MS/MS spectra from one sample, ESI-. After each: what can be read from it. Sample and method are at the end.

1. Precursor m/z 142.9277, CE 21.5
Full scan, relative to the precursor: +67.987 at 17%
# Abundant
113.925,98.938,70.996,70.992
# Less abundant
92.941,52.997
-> Reads as inorganic or metal-containing ion. A better scan would help confirm this. tR 22.9 min.

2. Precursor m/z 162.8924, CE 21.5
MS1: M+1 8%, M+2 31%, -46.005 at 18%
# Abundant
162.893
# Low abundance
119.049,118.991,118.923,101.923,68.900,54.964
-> Reads as inorganic or metal-containing ion. A better scan would help confirm this. tR 22.9 min.

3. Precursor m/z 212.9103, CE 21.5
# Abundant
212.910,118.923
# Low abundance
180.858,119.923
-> Reads as inorganic or metal-containing ion. tR 22.9 min.

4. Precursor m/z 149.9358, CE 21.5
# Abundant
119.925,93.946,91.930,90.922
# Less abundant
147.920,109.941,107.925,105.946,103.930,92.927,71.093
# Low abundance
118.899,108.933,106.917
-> Reads as inorganic or metal-containing ion. tR 22.9 min.

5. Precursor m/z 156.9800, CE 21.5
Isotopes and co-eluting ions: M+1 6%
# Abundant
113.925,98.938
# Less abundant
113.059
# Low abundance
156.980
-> Reads as inorganic or metal-containing ion. tR 22.9 min.

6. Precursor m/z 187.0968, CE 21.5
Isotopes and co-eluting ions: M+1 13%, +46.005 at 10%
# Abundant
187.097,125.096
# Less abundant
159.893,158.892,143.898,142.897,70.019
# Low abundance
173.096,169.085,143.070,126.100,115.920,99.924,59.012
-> Reads as inorganic or metal-containing ion. A better scan would help confirm this. tR 22.9 min.

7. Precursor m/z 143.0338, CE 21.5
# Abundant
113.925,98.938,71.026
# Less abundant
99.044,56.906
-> Reads as inorganic or metal-containing ion. The spectrum may be mixed. tR 22.9 min.

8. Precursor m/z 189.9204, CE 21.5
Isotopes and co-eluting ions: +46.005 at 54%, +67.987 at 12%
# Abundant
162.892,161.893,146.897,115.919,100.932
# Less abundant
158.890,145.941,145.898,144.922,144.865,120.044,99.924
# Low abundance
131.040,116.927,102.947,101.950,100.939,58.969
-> Reads as inorganic or metal-containing ion. tR 22.9 min.

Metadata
Sample origin: Solanum lycopersicum
Acquired on: Thermo Q Exactive Plus Orbitrap
Study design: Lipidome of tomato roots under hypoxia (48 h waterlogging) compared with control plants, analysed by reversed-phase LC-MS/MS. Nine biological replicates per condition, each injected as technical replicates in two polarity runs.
Treatment: hypoxia (48 h waterlogging)
Method: C30 reversed phase, negative mode
Material: roots
Strain: Moneymaker
Extract: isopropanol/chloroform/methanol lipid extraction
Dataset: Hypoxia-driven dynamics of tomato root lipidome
